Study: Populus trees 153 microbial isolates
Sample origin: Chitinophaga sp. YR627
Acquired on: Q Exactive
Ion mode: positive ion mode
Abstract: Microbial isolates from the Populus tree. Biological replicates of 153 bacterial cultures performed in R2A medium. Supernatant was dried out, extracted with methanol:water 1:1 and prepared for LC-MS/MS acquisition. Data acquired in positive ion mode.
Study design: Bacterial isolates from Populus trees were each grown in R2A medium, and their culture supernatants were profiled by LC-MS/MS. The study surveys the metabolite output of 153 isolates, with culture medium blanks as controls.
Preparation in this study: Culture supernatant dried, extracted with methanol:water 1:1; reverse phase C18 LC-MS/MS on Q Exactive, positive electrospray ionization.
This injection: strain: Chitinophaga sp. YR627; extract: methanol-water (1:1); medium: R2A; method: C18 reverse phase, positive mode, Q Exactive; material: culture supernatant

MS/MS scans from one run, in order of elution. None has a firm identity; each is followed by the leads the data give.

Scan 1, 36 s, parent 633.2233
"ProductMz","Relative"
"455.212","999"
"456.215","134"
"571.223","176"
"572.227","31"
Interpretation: Ranked ion formulas (unconfirmed): C29H37N4O10S+ (100% of fragment height).

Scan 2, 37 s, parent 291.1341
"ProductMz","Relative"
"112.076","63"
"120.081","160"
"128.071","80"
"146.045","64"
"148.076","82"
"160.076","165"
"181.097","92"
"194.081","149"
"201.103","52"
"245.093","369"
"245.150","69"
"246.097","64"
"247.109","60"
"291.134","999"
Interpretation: Ion C15H19N2O4+, likely [M+H]+ of C15H18N2O4; structure open.
Ranked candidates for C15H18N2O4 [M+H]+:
- 2-(butanoylamino)-3-(5-hydroxy-1H-indol-3-yl)propanoic acid, CCCC(=O)NC(Cc1c[nH]c2ccc(O)cc12)C(=O)O, p=43%
- other, p=57%
Assigned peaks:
- 291.134: C15H19N2O4+ (precursor)
- 247.109: C13H15N2O3+ (C2H4O lost)
- 245.093: C13H13N2O3+ (C2H6O lost)
- 201.103: C12H13N2O+ (C3H6O3 lost)
- 194.081: C10H12NO3+ (C5H7NO lost)
- 181.097: C9H13N2O2+
- 160.076: C10H10NO+
- 148.076: C9H10NO+
- 146.045: C5H8NO4+
- 128.071: C6H10NO2+
- 120.081: C8H10N+
- 112.076: C6H10NO+

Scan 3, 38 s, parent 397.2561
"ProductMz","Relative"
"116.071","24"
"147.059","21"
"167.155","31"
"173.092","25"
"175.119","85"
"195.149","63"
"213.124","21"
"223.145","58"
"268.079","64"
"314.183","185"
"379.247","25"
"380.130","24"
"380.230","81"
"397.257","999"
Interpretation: Ion formula probably C18H33N6O4+.
Assigned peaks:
- 397.257: C18H33N6O4+ (precursor)
- 380.230: C18H30N5O4+ (NH3 lost)
- 314.183: C13H24N5O4+ (C5H9N lost)
- 223.145: C12H19N2O2+
- 213.124: C10H17N2O3+
- 195.149: C11H19N2O+
- 175.119: C6H15N4O2+
- 173.092: C7H13N2O3+
- 167.155: C10H19N2+
- 116.071: C5H10NO2+

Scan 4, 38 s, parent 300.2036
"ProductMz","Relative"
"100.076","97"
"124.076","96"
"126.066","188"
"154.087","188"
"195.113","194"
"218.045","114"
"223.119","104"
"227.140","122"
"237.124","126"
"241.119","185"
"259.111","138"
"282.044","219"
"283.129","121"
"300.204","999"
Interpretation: By mass alone: 126.066 C5H8N3O+, 124.076 C7H10NO+, 100.076 C5H10NO+.

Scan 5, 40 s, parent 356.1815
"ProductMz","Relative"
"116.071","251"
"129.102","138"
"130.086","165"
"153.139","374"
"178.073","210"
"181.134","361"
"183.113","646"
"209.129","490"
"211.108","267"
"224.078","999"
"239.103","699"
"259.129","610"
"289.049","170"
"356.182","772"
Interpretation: Ion C16H26N3O6+, likely [M+H]+ of C16H25N3O6; structure open.
Assigned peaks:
- 356.182: C16H26N3O6+ (precursor)
- 259.129: C11H19N2O5+ (C5H7NO lost)
- 239.103: C11H15N2O4+
- 211.108: C10H15N2O3+
- 209.129: C11H17N2O2+
- 183.113: C9H15N2O2+
- 181.134: C10H17N2O+
- 153.139: C9H17N2+
- 130.086: C6H12NO2+
- 129.102: C6H13N2O+
- 116.071: C5H10NO2+

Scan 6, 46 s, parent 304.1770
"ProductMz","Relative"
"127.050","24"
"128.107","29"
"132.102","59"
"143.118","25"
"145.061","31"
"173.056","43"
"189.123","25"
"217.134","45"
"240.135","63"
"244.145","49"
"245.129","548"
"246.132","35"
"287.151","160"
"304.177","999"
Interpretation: [M+H]+ of C15H21N5O2; a weak lead is N=C(N)NCCCC1NC(=O)C(Cc2ccccc2)NC1=O or something close to it. Class: Carboxylic acids and derivatives.
Ranked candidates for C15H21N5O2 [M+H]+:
- N=C(N)NCCCC1NC(=O)C(Cc2ccccc2)NC1=O, p=62%
- other, p=38%
Assigned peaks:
- 304.177: C15H22N5O2+ (precursor)
- 287.151: C15H19N4O2+ (NH3 lost)
- 245.129: C14H17N2O2+ (CH5N3 lost)
- 244.145: C14H18N3O+ (CH4N2O lost)
- 217.134: C13H17N2O+ (C2H5N3O lost)
- 143.118: C7H15N2O+
- 132.102: C6H14NO2+
- 128.107: C7H14NO+
- 127.050: C5H7N2O2+

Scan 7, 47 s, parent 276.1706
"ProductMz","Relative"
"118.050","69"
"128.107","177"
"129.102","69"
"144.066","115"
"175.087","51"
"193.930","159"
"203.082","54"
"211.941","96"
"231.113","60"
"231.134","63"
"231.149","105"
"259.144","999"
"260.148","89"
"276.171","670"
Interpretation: Ion formula probably C15H22N3O2+.
Ranked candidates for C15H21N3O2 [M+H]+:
- 3-(4-aminobutyl)-6-benzylpiperazine-2,5-dione, NCCCCC1NC(=O)C(Cc2ccccc2)NC1=O, p=28%
- other, p=72%
Assigned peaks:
- 276.171: C15H22N3O2+ (precursor)
- 259.144: C15H19N2O2+ (NH3 lost)
- 231.149: C14H19N2O+ (CH3NO lost)
- 231.113: C13H15N2O2+ (C2H7N lost)
- 203.082: C11H11N2O2+ (C4H11N lost)
- 175.087: C10H11N2O+
- 129.102: C6H13N2O+
- 128.107: C7H14NO+

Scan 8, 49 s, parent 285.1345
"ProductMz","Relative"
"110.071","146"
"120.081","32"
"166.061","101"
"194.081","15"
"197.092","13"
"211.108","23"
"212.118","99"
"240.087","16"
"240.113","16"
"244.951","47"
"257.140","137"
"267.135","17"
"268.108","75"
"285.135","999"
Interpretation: [M+H]+ of C15H16N4O2; a weak lead is CYCLO(-HIS-PHE), O=C1NC(Cc2cnc[nH]2)C(=O)NC1Cc1ccccc1 or something close to it. Class: Carboxylic acids and derivatives.
Ranked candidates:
- CYCLO(-HIS-PHE), O=C1NC(Cc2cnc[nH]2)C(=O)NC1Cc1ccccc1 as [M+H]+, p=63%
- Phe-his, NC(Cc1ccccc1)C(=O)NC(Cc1cnc[nH]1)C(=O)O as [M+H-H2O]+, p=7%
- other, p=30%
Assigned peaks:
- 285.135: C15H17N4O2+ (precursor)
- 268.108: C15H14N3O2+ (NH3 lost)
- 257.140: C14H17N4O+ (CO lost)
- 240.113: C14H14N3O+ (CH3NO lost)
- 212.118: C13H14N3+ (C2H3NO2 lost)
- 166.061: C7H8N3O2+
- 120.081: C8H10N+
- 110.071: C5H8N3+

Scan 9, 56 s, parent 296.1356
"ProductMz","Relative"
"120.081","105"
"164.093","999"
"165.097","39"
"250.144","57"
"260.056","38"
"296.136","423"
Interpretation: [M+H]+ of C12H17N5O4; a weak lead is n6-ethyladenosine, CCNc1ncnc2c1ncn2C1OC(CO)C(O)C1O or something close to it. Class: Purine nucleosides.
Ranked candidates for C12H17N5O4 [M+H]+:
- N6,N6-Dimethyladenosine, CN(C)c1ncnc2c1ncn2C1OC(CO)C(O)C1O, p=16%
- n6-ethyladenosine, CCNc1ncnc2c1ncn2C1OC(CO)C(O)C1O, p=3%
- other, p=81%
Assigned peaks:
- 296.136: C12H18N5O4+ (precursor)
- 164.093: C7H10N5+
- 120.081: C8H10N+

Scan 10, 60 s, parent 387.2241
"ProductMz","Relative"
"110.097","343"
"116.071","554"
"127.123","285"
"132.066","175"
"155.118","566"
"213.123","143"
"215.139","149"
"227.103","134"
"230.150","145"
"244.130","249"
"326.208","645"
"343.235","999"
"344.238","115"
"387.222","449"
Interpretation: Ion C17H31N4O6+, likely [M+H]+ of C17H30N4O6; structure open. A better scan would help confirm this.
Assigned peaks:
- 387.222: C17H31N4O6+ (precursor)
- 343.235: C16H31N4O4+ (CO2 lost)
- 326.208: C16H28N3O4+ (CH3NO2 lost)
- 244.130: C10H18N3O4+
- 230.150: C10H20N3O3+
- 227.103: C10H15N2O4+
- 215.139: C10H19N2O3+
- 213.123: C10H17N2O3+
- 155.118: C8H15N2O+
- 132.066: C5H10NO3+
- 127.123: C7H15N2+
- 116.071: C5H10NO2+
- 110.097: C7H12N+

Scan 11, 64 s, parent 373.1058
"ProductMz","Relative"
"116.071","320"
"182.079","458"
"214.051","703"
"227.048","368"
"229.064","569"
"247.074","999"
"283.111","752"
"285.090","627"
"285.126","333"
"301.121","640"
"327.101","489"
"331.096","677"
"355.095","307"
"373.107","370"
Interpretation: Neutral losses: H2O to 355.095, C2H2O to 331.096, CH2O2 to 327.101, C6H10O4 to 227.048. By mass alone: 116.071 C5H10NO2+. Ranked ion formulas (unconfirmed): C15H21N2O7S+ (97% of fragment height).

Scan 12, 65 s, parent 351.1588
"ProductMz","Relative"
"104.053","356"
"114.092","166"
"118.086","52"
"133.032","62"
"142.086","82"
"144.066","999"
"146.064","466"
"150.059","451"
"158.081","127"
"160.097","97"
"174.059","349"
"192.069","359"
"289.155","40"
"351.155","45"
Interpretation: Ranked ion formulas (unconfirmed): C14H27N2O6S+ (86% of fragment height). The first would be C14H26N2O6S as [M+H]+. If C14H27N2O6S+: peaks explained: 192.069 C7H14NO3S+, 174.059 C7H12NO2S+, 160.097 C7H14NO3+, 158.081 C7H12NO3+, 150.059 C5H12NO2S+, 146.064 C6H12NOS+, 144.066 C6H10NO3+, 142.086 C7H12NO2+, 133.032 C5H9O2S+, 118.086 C5H12NO2+, 114.092 C6H12NO+, 104.053 C4H10NS+.

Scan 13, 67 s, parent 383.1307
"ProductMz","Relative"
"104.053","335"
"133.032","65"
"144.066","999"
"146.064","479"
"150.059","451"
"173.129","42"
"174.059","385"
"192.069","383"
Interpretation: By mass alone: 144.066 C6H10NO3+. Ranked ion formulas (unconfirmed): C14H27N2O6S2+ (86% of fragment height).

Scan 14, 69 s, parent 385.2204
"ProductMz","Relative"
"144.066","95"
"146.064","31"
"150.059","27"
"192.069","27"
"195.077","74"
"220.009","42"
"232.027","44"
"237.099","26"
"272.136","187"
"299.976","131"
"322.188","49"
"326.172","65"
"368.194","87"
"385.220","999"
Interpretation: Neutral losses: NH3 to 368.194. By mass alone: 144.066 C6H10NO3+.

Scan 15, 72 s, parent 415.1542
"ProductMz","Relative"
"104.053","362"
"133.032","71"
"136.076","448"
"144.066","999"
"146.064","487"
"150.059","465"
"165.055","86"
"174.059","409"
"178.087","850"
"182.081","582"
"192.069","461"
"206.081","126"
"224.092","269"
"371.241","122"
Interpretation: By mass alone: 144.066 C6H10NO3+, 136.076 C8H10NO+. Ranked ion formulas (unconfirmed): C18H27N2O7S+ (87% of fragment height).

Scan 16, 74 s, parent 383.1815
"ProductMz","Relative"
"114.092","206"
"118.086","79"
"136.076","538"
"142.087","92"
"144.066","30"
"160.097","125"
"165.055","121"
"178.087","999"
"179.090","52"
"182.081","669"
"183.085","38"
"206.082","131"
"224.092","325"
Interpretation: By mass alone: 160.097 C7H14NO3+, 142.087 C7H12NO2+, 136.076 C8H10NO+, 118.086 C5H12NO2+, 114.092 C6H12NO+. Ranked ion formulas (unconfirmed): C18H27N2O7+ (84% of fragment height).

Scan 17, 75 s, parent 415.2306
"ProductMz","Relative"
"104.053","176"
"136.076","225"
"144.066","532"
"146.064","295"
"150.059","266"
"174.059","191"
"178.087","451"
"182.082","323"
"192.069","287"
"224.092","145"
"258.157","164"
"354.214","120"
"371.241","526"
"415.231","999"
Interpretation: Neutral losses: CO2 to 371.241. By mass alone: 144.066 C6H10NO3+, 136.076 C8H10NO+.

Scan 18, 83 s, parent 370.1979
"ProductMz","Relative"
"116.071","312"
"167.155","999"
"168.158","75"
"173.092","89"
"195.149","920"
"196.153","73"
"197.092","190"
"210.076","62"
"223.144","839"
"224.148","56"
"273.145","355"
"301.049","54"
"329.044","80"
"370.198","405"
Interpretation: Ion formula probably C17H28N3O6+.
Assigned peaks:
- 370.198: C17H28N3O6+ (precursor)
- 273.145: C12H21N2O5+ (C5H7NO lost)
- 223.144: C12H19N2O2+
- 210.076: C10H12NO4+
- 197.092: C9H13N2O3+
- 195.149: C11H19N2O+
- 173.092: C7H13N2O3+
- 167.155: C10H19N2+
- 116.071: C5H10NO2+

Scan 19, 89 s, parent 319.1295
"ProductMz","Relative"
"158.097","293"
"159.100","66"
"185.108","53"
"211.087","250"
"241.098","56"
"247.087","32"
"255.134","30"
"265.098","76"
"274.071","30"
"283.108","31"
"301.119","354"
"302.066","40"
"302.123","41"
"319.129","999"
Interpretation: Ion formula probably C16H19N2O5+.
Assigned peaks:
- 319.129: C16H19N2O5+ (precursor)
- 301.119: C16H17N2O4+ (H2O lost)
- 283.108: C16H15N2O3+ (2 H2O lost)
- 274.071: C14H12NO5+ (C2H7N lost)
- 265.098: C16H13N2O2+ (3 H2O lost)
- 247.087: C16H11N2O+ (H8O4 lost)
- 241.098: C14H13N2O2+ (C2H6O3 lost)
- 211.087: C13H11N2O+
- 185.108: C12H13N2+
- 158.097: C11H12N+

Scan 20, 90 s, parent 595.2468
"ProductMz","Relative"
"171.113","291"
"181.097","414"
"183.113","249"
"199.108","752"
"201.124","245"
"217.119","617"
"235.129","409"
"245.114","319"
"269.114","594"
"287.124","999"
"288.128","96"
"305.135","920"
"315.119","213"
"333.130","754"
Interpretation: By mass alone: 171.113 C8H15N2O2+. Ranked ion formulas (unconfirmed): C32H39N2O7S+ (100% of fragment height).

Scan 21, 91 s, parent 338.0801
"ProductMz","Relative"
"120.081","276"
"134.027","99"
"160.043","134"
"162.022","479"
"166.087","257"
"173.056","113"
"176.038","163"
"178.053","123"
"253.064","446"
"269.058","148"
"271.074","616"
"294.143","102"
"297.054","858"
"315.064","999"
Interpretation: By mass alone: 173.056 C6H9N2O4+, 166.087 C9H12NO2+, 120.081 C8H10N+.

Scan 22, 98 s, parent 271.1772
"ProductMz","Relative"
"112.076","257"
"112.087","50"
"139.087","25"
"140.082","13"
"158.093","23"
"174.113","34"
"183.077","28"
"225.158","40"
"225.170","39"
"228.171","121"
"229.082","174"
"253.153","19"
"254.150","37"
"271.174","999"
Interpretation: Neutral losses: NH3 to 254.150, HNCO to 228.171. By mass alone: 174.113 C8H16NO3+, 158.093 C6H12N3O2+, 139.087 C7H11N2O+, 112.087 C5H10N3+, 112.076 C6H10NO+.

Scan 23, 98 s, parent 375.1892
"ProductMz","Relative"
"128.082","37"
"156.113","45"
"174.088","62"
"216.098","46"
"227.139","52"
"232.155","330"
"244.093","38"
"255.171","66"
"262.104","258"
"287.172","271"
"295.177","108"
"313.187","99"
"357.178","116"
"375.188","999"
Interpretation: Ion formula probably C15H27N4O7+. A better scan would help confirm this.
Assigned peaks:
- 375.188: C15H27N4O7+ (precursor)
- 357.178: C15H25N4O6+ (H2O lost)
- 313.187: C14H25N4O4+ (CH2O3 lost)
- 295.177: C14H23N4O3+ (CH4O4 lost)
- 287.172: C12H23N4O4+ (C3H4O3 lost)
- 262.104: C9H16N3O6+
- 255.171: C13H23N2O3+
- 244.093: C9H14N3O5+
- 232.155: C11H22NO4+
- 227.139: C11H19N2O3+
- 216.098: C8H14N3O4+
- 174.088: C6H12N3O3+
- 156.113: C7H14N3O+
- 128.082: C5H10N3O+

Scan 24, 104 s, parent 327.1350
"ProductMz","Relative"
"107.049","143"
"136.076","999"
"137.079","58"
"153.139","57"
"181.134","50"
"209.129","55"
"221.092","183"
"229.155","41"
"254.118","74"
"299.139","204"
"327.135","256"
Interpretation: [M+H]+ of C18H18N2O4; a weak lead is O=C1NC(Cc2ccc(O)cc2)C(=O)NC1Cc1ccc(O)cc1 or something close to it.
Ranked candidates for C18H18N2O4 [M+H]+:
- O=C1NC(Cc2ccc(O)cc2)C(=O)NC1Cc1ccc(O)cc1, p=68%
- other, p=32%
Assigned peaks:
- 327.135: C18H19N2O4+ (precursor)
- 299.139: C17H19N2O3+ (CO lost)
- 254.118: C16H16NO2+ (C2H3NO2 lost)
- 221.092: C11H13N2O3+
- 136.076: C8H10NO+
- 107.049: C7H7O+

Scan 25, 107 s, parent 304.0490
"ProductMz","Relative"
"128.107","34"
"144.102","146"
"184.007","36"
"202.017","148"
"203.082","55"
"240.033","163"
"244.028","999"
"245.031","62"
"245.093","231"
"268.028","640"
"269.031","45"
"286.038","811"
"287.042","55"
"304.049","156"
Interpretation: Ion C11H14NO7S+, likely [M+H]+ of C11H13NO7S; structure open.
Assigned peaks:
- 304.049: C11H14NO7S+ (precursor)
- 286.038: C11H12NO6S+ (H2O lost)
- 268.028: C11H10NO5S+ (2 H2O lost)
- 244.028: C9H10NO5S+ (C2H4O2 lost)
- 240.033: C10H10NO4S+ (CH2O2 + H2O lost)
- 202.017: C7H8NO4S+

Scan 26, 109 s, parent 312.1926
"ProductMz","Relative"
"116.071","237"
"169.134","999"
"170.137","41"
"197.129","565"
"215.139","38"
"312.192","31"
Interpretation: [M+H]+ of C15H25N3O4; a weak lead is Pro-Val-Pro, CC(C)C(NC(=O)C1CCCN1)C(=O)N1CCCC1C(=O)O or something close to it. Class: Carboxylic acids and derivatives.
Ranked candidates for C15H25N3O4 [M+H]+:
- Pro-Val-Pro, CC(C)C(NC(=O)C1CCCN1)C(=O)N1CCCC1C(=O)O, p=30%
- Val-pro-pro, CC(C)C(N)C(=O)N1CCCC1C(=O)N1CCCC1C(=O)O, p=11%
- other, p=59%
Assigned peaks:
- 312.192: C15H26N3O4+ (precursor)
- 197.129: C10H17N2O2+
- 169.134: C9H17N2O+
- 116.071: C5H10NO2+

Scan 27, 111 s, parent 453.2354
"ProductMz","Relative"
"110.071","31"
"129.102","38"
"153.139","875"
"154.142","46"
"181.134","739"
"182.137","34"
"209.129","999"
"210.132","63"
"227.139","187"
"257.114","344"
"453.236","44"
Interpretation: Ion C21H33N4O7+, likely [M+H]+ of C21H32N4O7; structure open.
Assigned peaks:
- 453.236: C21H33N4O7+ (precursor)
- 257.114: C11H17N2O5+
- 227.139: C11H19N2O3+
- 209.129: C11H17N2O2+
- 181.134: C10H17N2O+
- 153.139: C9H17N2+

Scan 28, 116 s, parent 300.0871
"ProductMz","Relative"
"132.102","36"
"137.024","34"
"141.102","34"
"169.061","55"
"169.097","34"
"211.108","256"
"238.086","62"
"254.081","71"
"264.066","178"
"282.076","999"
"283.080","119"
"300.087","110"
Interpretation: Ion formula probably C16H14NO5+.
Assigned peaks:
- 300.087: C16H14NO5+ (precursor)
- 282.076: C16H12NO4+ (H2O lost)
- 264.066: C16H10NO3+ (2 H2O lost)
- 254.081: C15H12NO3+ (CH2O2 lost)
- 238.086: C15H12NO2+ (CH2O3 lost)

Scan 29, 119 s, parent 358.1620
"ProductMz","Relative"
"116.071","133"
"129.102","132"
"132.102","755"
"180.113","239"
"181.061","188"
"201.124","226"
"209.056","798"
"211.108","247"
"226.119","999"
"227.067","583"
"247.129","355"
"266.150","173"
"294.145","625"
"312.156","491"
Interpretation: Ion C15H24N3O7+, likely [M+H]+ of C15H23N3O7; structure open.
Assigned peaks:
- 312.156: C14H22N3O5+ (CH2O2 lost)
- 294.145: C14H20N3O4+ (CH2O2 + H2O lost)
- 266.150: C13H20N3O3+ (C2H4O4 lost)
- 247.129: C10H19N2O5+
- 227.067: C9H11N2O5+
- 226.119: C10H16N3O3+
- 211.108: C10H15N2O3+
- 209.056: C9H9N2O4+
- 201.124: C9H17N2O3+
- 181.061: C8H9N2O3+
- 180.113: C9H14N3O+
- 132.102: C6H14NO2+
- 129.102: C6H13N2O+
- 116.071: C5H10NO2+
